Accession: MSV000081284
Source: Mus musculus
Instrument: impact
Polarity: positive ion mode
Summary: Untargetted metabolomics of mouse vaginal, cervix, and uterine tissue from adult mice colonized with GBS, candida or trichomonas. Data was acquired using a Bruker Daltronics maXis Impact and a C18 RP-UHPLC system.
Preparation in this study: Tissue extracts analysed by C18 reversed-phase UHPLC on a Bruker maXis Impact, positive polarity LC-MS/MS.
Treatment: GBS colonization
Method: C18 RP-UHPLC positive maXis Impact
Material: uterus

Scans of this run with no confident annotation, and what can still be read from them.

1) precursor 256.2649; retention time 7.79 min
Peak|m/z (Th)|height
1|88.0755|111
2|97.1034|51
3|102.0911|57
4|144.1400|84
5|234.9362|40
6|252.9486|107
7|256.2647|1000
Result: Ion formula probably C16H34NO+.

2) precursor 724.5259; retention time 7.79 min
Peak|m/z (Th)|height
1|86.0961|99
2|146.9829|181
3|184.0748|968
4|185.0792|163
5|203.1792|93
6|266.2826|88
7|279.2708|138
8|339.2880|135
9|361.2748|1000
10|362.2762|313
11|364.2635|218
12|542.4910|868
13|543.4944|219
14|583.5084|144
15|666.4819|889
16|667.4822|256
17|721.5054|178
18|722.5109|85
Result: Composition C41H75NO7P+; not identified further.

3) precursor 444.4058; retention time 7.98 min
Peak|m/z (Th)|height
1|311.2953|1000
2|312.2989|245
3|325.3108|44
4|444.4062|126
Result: Ion formula probably C26H54NO4+.
Peak assignments: 311.2953 C20H39O2+ (C6H15NO2 lost); 325.3108 C21H41O2+ (C5H13NO2 lost); 444.4062 precursor
Possible structures for C26H54NO4 [M]+ (probability): 0.11 CCCCCCCCCCCCCCCCCC(=O)OCC[N+](C)(C)CCOCCO (in silico); 0.89 other

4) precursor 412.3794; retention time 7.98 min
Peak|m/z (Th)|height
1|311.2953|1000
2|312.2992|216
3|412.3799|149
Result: Ion formula probably C25H50NO3+.
Peak assignments: 311.2953 C20H39O2+ (C5H11NO lost); 412.3799 precursor
Possible structures for C25H50NO3 [M]+ (probability): 0.24 2-(4-methylmorpholin-4-ium-4-yl)ethyl octadecanoate, CCCCCCCCCCCCCCCCCC(=O)OCC[N+]1(C)CCOCC1; 0.76 other

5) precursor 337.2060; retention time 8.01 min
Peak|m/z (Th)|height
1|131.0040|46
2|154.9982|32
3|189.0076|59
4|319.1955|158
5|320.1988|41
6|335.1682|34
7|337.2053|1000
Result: Ion formula probably C19H30ClN2O+. A better scan would help confirm this.

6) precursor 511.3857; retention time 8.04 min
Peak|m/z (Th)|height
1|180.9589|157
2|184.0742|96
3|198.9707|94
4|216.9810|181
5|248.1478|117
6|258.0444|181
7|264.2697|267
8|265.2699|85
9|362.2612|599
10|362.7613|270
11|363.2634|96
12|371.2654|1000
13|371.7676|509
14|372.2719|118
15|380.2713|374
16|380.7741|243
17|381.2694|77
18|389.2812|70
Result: Not annotated.

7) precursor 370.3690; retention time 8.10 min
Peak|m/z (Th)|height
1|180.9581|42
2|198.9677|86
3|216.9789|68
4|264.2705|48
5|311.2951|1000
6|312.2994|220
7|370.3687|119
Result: Likely Choline stearate, CCCCCCCCCCCCCCCCCC(=O)OCC[N+](C)(C)C or a close isomer (C23H48NO2, [M]+). A better scan would help confirm this.
Peak assignments: 311.2951 C20H39O2+ (C3H9N lost); 370.3687 precursor
Possible structures for C23H48NO2 [M]+ (probability): 0.75 Choline stearate, CCCCCCCCCCCCCCCCCC(=O)OCC[N+](C)(C)C; 0.25 other

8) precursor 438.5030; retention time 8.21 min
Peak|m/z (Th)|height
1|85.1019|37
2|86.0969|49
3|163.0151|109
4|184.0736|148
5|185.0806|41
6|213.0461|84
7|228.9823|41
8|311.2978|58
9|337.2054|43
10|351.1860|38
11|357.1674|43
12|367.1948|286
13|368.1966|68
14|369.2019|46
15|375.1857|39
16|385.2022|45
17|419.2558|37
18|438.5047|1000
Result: Not annotated.

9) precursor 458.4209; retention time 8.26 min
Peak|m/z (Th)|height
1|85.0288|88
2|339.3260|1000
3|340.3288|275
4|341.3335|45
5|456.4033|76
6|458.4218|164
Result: Tentative formulas, best first: C27H56NO4+ 0.73. Under C27H56NO4+: main product ions: 339.3260 C22H43O2+, 85.0288 C4H5O2+.

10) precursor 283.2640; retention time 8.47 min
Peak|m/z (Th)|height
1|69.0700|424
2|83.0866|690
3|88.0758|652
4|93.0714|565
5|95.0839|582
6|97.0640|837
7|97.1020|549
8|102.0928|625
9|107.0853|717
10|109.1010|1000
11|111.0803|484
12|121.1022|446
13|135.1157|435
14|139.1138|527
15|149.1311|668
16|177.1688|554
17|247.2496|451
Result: C18H35O2+; most likely C18H34O2 as [M+H]+. No structure assigned.

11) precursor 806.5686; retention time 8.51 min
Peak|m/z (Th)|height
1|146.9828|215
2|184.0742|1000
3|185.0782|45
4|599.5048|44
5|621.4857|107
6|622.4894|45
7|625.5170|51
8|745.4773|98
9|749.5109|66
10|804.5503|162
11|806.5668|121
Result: C46H81NO8P+; most likely C46H80NO8P as [M+H]+. No structure assigned. Likely class: Glycerophospholipids. A better scan would help confirm this.
Peak assignments: 184.0742 C5H15NO4P+; 599.5048 C39H67O4+; 621.4857 C34H70O7P+ (C12H11NO lost); 625.5170 C34H74O7P+ (C12H7NO lost); 806.5668 precursor

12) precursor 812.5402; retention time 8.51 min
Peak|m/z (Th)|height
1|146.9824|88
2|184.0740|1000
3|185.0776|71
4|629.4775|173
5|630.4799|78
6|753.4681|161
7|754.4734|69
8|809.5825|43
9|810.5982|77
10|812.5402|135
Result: Ion formula probably C42H80NNaO10P+. Likely class: Glycerophospholipids.
Peak assignments: 146.9824 C2H5NaO4P+; 753.4681 C39H71NaO10P+ (C3H9N lost); 812.5402 precursor

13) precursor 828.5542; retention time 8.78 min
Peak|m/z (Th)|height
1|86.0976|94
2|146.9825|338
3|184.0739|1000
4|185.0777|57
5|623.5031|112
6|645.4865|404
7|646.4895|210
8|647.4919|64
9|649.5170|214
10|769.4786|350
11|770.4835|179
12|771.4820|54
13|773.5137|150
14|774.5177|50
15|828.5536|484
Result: Ion formula probably C46H80NNaO8P+. Likely class: Glycerophospholipids.
Peak assignments: 86.0976 C5H12N+; 146.9825 C2H5NaO4P+; 769.4786 C43H71NaO8P+ (C3H9N lost); 828.5536 precursor

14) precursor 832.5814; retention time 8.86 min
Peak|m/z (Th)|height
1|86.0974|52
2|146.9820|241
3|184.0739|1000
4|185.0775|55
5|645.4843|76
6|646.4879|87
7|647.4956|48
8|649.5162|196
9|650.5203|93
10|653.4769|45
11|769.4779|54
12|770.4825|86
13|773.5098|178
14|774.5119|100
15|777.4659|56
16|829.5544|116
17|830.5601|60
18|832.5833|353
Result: Ion formula probably C46H84NNaO8P+. Likely class: Glycerophospholipids.
Peak assignments: 86.0974 C5H12N+; 146.9820 C2H5NaO4P+; 773.5098 C43H75NaO8P+ (C3H9N lost); 832.5833 precursor

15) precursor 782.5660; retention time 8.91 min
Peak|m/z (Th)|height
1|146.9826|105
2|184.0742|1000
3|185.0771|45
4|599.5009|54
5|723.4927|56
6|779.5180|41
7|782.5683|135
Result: Ion formula probably C42H82NNaO8P+.
Peak assignments: 146.9826 C2H5NaO4P+; 782.5683 precursor

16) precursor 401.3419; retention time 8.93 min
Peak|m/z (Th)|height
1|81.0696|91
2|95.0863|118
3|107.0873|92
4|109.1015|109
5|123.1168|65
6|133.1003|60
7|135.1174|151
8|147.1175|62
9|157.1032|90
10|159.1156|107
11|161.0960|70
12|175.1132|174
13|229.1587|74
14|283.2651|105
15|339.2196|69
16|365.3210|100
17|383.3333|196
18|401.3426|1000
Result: C27H45O2+; most likely C27H44O2 as [M+H]+. No structure assigned. Likely class: Steroids and steroid derivatives.
Peak assignments: 81.0696 C6H9+; 95.0863 C7H11+; 109.1015 C8H13+; 123.1168 C9H15+; 135.1174 C10H15+; 147.1175 C11H15+; 161.0960 C11H13O+; 175.1132 C12H15O+; 283.2651 C18H35O2+ (C9H10 lost); 365.3210 C27H41+ (2 H2O lost); 383.3333 C27H43O+ (H2O lost); 401.3426 precursor
Possible structures for C27H44O2 [M+H]+ (probability): 0.30 7-Oxocholesterol, CC(C)CCCC(C)C1CCC2C3C(=O)C=C4CC(O)CCC4(C)C3CCC12C; 0.08 alfacalcidol, C=C1C(=CC=C2CCCC3(C)C2CCC3C(C)CCCC(C)C)CC(O)CC1O; 0.08 5alpha-Cholestane-3,6-dione, CC(C)CCCC(C)C1CCC2C3CC(=O)C4CC(=O)CCC4(C)C3CCC12C; 0.06 CC(C)CCCC(C)C1CCC2C3CCC45OC4C(=O)CCC5(C)C3CCC12C; 0.06 CC(C)CCCC(C)C1CCC2C3C(C=O)=C4CC(O)CCC4(C)C3CCC12C; 0.42 other

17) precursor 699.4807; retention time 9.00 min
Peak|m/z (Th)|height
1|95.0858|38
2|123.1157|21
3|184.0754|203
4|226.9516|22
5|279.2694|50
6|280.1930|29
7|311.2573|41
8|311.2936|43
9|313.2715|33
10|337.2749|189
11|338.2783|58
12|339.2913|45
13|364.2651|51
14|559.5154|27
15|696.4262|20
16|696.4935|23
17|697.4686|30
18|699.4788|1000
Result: Ion formula probably C38H69NO8P+. The selected precursor is its M+1 isotope peak.

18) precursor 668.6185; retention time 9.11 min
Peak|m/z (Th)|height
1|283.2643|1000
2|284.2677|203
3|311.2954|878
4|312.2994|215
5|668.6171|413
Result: Ion formula probably C41H82NO5+.
Peak assignments: 283.2643 C18H35O2+; 311.2954 C20H39O2+; 668.6171 precursor

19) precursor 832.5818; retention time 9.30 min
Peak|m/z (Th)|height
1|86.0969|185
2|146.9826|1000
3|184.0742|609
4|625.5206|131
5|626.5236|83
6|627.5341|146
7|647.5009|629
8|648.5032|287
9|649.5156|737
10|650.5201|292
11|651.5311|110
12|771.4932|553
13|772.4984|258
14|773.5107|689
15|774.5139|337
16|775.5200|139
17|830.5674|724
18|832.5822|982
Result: Ion formula probably C46H84NNaO8P+. Likely class: Glycerophospholipids.
Peak assignments: 86.0969 C5H12N+; 146.9826 C2H5NaO4P+; 627.5341 C39H72NaO4+; 773.5107 C43H75NaO8P+ (C3H9N lost); 832.5822 precursor

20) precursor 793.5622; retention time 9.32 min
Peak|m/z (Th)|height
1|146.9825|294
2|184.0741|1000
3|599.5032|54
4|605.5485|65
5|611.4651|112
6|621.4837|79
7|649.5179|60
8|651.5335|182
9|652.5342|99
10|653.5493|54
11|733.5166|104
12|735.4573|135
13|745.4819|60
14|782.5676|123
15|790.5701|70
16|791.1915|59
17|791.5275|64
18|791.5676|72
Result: Ion formula probably C45H79NO8P+.

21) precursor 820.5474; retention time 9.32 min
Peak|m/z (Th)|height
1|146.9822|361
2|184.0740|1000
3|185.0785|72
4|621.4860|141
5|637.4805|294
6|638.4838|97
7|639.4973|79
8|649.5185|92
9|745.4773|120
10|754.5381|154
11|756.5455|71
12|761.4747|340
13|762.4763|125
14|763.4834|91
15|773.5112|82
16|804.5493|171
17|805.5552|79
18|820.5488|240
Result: Composition C44H80NNaO9P+; not identified further. Likely class: Glycerophospholipids. A better scan would help confirm this.
Peak assignments: 146.9822 C2H5NaO4P+; 754.5381 C40H78NNaO8P+ (C4H2O lost); 761.4747 C41H71NaO9P+ (C3H9N lost); 773.5112 C43H75NaO8P+ (CH5NO lost); 820.5488 precursor

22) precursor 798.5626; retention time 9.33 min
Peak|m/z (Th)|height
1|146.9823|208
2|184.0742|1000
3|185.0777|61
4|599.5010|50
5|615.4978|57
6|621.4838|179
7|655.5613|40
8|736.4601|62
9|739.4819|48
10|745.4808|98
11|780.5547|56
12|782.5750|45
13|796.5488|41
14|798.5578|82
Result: Probably PC 36:4;O, C44H80NO9P, as [M+H]+. A better scan would help confirm this.
Peak assignments: 184.0742 C5H15NO4P+; 780.5547 C44H79NO8P+ (H2O lost)

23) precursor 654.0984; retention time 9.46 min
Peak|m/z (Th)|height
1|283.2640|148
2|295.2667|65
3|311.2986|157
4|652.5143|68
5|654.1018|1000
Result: Likely inorganic or metal-containing ion. A better scan would help confirm this.

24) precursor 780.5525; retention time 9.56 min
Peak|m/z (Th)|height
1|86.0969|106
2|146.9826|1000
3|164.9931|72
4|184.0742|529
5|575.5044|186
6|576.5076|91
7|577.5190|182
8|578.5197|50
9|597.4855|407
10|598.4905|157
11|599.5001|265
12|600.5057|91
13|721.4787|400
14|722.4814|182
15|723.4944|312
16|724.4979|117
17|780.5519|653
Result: A weak lead: PC 34:2, C42H80NO8P, [M+Na]+.
Peak assignments: 86.0969 C5H12N+; 146.9826 C2H5NaO4P+; 164.9931 C2H7NaO5P+; 577.5190 C35H70NaO4+; 721.4787 C39H71NaO8P+ (C3H9N lost); 723.4944 C39H73NaO8P+ (C3H7N lost); 780.5519 precursor

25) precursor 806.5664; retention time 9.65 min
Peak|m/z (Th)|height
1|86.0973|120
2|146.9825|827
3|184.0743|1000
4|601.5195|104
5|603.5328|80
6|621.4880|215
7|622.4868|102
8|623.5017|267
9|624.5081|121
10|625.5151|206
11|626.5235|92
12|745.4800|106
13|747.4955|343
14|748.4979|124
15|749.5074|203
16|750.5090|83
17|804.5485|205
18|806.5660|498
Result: Ion formula probably C44H82NNaO8P+. Likely class: Glycerophospholipids.
Peak assignments: 86.0973 C5H12N+; 146.9825 C2H5NaO4P+; 603.5328 C37H72NaO4+; 747.4955 C41H73NaO8P+ (C3H9N lost); 806.5660 precursor
